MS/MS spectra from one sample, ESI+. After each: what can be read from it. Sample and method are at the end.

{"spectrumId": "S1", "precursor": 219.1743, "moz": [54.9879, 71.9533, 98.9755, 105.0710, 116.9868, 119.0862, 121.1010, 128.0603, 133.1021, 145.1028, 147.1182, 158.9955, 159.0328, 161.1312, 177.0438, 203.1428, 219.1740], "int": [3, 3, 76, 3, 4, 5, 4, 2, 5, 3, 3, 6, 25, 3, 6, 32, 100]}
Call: By mass alone: 133.1021 C10H13+, 121.1010 C9H13+, 119.0862 C9H11+. Elutes at 4.3 min.

{"spectrumId": "S2", "precursor": 864.5724, "moz": [184.0729, 681.5058, 805.5007, 864.5752], "int": [2, 11, 17, 100], "ann": ["", "", "C43H75NaO10P+", "precursor"]}
Call: Ion formula probably C46H84NNaO10P+. (p = 0.55). Elutes at 4.3 min.

{"spectrumId": "S3", "precursor": 866.5906, "moz": [184.0727, 683.5138, 700.4526, 807.5019, 830.5684, 848.5791, 866.5865], "int": [15, 3, 1, 4, 30, 33, 100], "ann": ["C5H15NO4P+", "", "", "", "C48H81NO8P+", "C48H83NO9P+", "precursor"]}
Call: A weak lead: PC 40:6;O2, C48H84NO10P, [M+H]+. (p = 0.58). Elutes at 4.2 min.

{"spectrumId": "S4", "precursor": 772.5511, "moz": [184.0736, 754.5386, 772.5481], "int": [36, 100, 77], "ann": ["C5H15NO4P+", "C42H77NO8P+", "precursor"]}
Call: A weak lead: PC 34:3;O, C42H78NO9P, [M+H]+. Another ion of the same compound would help confirm this. (p = 0.57). Elutes at 4.1 min.

{"spectrumId": "S5", "precursor": 824.5800, "moz": [184.0730, 672.4595, 674.4417, 766.4393, 806.5692, 824.5801], "int": [20, 1, 7, 2, 34, 100], "ann": ["C5H15NO4P+", "C36H67NO8P+", "C35H65NO9P+", "", "C46H81NO8P+", "precursor"]}
Call: A weak lead: PC O-38:6;O2, C46H82NO9P, [M+H]+. (p = 0.56). Elutes at 4.2 min.

{"spectrumId": "S6", "precursor": 844.5471, "moz": [661.4784, 785.4709, 808.5768, 826.5883, 844.5452], "int": [16, 20, 1, 1, 100], "ann": ["", "C43H71NaO9P+", "", "", "precursor"]}
Call: Probably PC 38:6;O, C46H80NO9P, as [M+Na]+. (p = 0.79). Elutes at 4.4 min.

{"spectrumId": "S7", "precursor": 780.5557, "moz": [184.0724, 597.4822, 597.5068, 720.8965, 721.4849, 762.5431, 778.0686, 780.5531], "int": [16, 2, 2, 1, 5, 6, 1, 100], "ann": ["C5H15NO4P+", "", "", "", "C41H70O8P+", "C44H77NO7P+", "", "precursor"]}
Call: Ion formula probably C44H79NO8P+. A better scan would help confirm this. (p = 0.63). Elutes at 4.5 min.

{"spectrumId": "S8", "precursor": 890.5917, "moz": [184.0722, 506.3612, 707.5217, 831.5129, 890.5850], "int": [1, 1, 12, 17, 100], "ann": ["", "", "", "C45H77NaO10P+", "precursor"]}
Call: A weak lead: PC 40:5;O2, C48H86NO10P, [M+Na]+. (p = 0.56). Elutes at 4.1 min.

{"spectrumId": "S9", "precursor": 745.4894, "moz": [163.1115, 219.1741, 728.4653, 745.4922], "int": [5, 100, 11, 79], "ann": ["C11H15O+", "C15H23O+", "C44H62N3O6+", "precursor"]}
Call: Tentatively CC(C)(C)c1cc(Cn2c(=O)n(Cc3cc(C(C)(C)C)c(O)c(C(C)(C)C)c3)c(=O)n(Cc3cc(C(C)(C)C)c(O)c(C(C)(C)C)c3)c2=O)ccc1O (C44H61N3O6, [M+NH4]+). Class: Benzene and substituted derivatives. (p = 0.67). Elutes at 4.3 min.
Structure candidates for C44H61N3O6 [M+NH4]+, most likely first: CC(C)(C)c1cc(Cn2c(=O)n(Cc3cc(C(C)(C)C)c(O)c(C(C)(C)C)c3)c(=O)n(Cc3cc(C(C)(C)C)c(O)c(C(C)(C)C)c3)c2=O)ccc1O, p=0.67; something else, p=0.33

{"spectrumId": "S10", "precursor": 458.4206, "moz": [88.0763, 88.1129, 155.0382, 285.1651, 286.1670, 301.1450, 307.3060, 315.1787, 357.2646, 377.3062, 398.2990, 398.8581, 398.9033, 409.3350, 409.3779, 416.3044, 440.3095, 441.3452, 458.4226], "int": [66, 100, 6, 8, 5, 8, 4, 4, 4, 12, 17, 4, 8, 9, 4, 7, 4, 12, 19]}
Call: By mass alone: 88.1129 C5H14N+, 88.0763 C4H10NO+. Ranked ion formulas (unconfirmed): C27H56NO4+ (28% of fragment height). Elutes at 4.2 min.

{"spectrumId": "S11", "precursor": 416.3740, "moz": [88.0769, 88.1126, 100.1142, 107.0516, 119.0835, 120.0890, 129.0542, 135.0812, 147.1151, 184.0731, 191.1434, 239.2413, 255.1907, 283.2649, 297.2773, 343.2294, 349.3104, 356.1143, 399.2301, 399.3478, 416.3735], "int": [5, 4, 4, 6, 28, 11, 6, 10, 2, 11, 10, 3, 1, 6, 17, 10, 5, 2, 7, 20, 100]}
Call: Precursor loses NH3 to 399.3478. By mass alone: 135.0812 C9H11O+, 88.1126 C5H14N+. Elutes at 4.3 min.

{"spectrumId": "S12", "precursor": 796.5469, "moz": [184.0724, 613.4801, 737.4727, 778.5373, 793.9929, 796.5459], "int": [4, 15, 20, 10, 1, 100], "ann": ["", "", "C39H71NaO9P+", "C42H78NNaO8P+", "", "precursor"]}
Call: A weak lead: PC 34:2;O, C42H80NO9P, [M+Na]+. Another ion of the same compound would help confirm this. (p = 0.70). Elutes at 4.5 min.

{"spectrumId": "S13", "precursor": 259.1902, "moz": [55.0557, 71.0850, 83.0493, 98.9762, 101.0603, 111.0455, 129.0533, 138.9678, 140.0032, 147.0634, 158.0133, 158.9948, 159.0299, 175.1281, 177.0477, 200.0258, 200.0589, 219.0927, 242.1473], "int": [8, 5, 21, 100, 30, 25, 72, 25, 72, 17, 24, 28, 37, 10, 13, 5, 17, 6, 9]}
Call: Likely formula C14H26O4 ([M+H]+, ion C14H27O4+). Elutes at 4.2 min.

{"spectrumId": "S14", "precursor": 850.5948, "moz": [184.0722, 702.4709, 791.5186, 832.5840, 850.5938], "int": [16, 1, 1, 35, 100], "ann": ["C5H15NO4P+", "C37H69NO9P+", "", "C48H83NO8P+", "precursor"]}
Call: Probably PC 40:6;O, C48H84NO9P, as [M+H]+. A better scan would help confirm this. (p = 0.70). Elutes at 4.2 min.

{"spectrumId": "S15", "precursor": 868.6072, "moz": [184.0730, 740.5240, 742.5034, 832.5830, 850.5931, 868.6063], "int": [25, 3, 4, 72, 85, 100], "ann": ["C5H15NO4P+", "", "C40H73NO9P+", "C48H83NO8P+", "C48H85NO9P+", "precursor"]}
Call: A weak lead: PC 40:5;O2, C48H86NO10P, [M+H]+. Another ion of the same compound would help confirm this. (p = 0.52). Elutes at 4.1 min.

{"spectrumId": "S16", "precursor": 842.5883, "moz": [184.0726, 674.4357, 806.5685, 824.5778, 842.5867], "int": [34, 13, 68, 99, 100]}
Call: Precursor loses H2O to 824.5778, 2 H2O to 806.5685. Elutes at 4.3 min.

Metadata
Sample origin: Ovis aries
Study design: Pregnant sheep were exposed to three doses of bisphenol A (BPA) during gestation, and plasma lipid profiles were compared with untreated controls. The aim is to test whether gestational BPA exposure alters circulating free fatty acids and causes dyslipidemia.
Treatment: gestational BPA
Dose: low
Material: plasma
Data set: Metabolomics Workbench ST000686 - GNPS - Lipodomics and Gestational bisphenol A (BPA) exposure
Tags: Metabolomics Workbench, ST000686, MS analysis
